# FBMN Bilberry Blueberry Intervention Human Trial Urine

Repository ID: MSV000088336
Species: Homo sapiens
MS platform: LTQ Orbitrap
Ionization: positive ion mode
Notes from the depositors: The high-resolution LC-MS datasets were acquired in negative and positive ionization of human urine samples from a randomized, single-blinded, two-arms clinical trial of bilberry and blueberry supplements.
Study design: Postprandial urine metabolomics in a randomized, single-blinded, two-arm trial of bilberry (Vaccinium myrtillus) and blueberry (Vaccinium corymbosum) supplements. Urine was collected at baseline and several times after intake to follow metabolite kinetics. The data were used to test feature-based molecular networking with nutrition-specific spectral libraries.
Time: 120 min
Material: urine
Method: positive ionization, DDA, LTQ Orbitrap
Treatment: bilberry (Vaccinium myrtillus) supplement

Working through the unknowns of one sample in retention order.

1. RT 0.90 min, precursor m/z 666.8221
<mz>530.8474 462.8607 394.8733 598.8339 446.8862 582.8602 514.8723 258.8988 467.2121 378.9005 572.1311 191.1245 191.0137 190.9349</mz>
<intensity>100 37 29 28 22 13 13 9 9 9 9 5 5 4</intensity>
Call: Reads as inorganic or metal-containing ion.

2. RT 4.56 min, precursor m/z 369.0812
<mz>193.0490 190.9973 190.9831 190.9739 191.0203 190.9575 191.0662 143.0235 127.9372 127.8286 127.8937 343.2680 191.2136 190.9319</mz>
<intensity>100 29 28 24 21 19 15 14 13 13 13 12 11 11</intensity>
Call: Mass differences fit C6H8O6 to 193.0490. Ion formula probably C16H17O10+.

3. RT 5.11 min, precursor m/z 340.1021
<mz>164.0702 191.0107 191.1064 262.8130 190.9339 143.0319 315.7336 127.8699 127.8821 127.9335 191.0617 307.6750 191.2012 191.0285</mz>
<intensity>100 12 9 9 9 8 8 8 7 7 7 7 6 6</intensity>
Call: Mass differences fit C6H8O6 to 164.0702. Assigned ions: 191.1064 C12H15O2+, 164.0702 C9H10NO2+. Ion formula probably C15H18NO8+.

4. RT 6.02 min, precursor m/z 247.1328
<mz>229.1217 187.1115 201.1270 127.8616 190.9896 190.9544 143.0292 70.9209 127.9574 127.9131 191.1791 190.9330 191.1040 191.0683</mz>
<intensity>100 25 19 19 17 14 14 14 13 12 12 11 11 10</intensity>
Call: Mass differences fit H2O to 229.1217, CH2O2 to 201.1270, C2H4O2 to 187.1115. Main product ions: 229.1217 C15H17O2+, 201.1270 C14H17O+, 187.1115 C13H15O+. Composition C15H19O3+; not identified further. Much of the strong signal is not assigned to this ion.

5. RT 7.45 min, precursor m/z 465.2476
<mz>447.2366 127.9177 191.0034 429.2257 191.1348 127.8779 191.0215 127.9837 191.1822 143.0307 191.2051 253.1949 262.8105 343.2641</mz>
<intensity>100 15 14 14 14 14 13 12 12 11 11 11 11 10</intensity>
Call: Mass differences fit H2O to 447.2366, 2 H2O to 429.2257. Main product ions: 447.2366 C25H35O7+, 429.2257 C25H33O6+. Ion formula probably C25H37O8+.

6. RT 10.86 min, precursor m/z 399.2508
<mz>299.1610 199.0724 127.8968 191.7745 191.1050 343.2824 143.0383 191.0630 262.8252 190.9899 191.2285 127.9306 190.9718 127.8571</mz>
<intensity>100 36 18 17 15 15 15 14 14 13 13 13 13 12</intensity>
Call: Fragment formulas: 299.1610 C12H28O6P+, 199.0724 C6H16O5P+. Tentatively Tri(butoxyethyl)phosphate, CCCCOCCOP(=O)(OCCOCCCC)OCCOCCCC or a related isomer (C18H39O7P, [M+H]+).
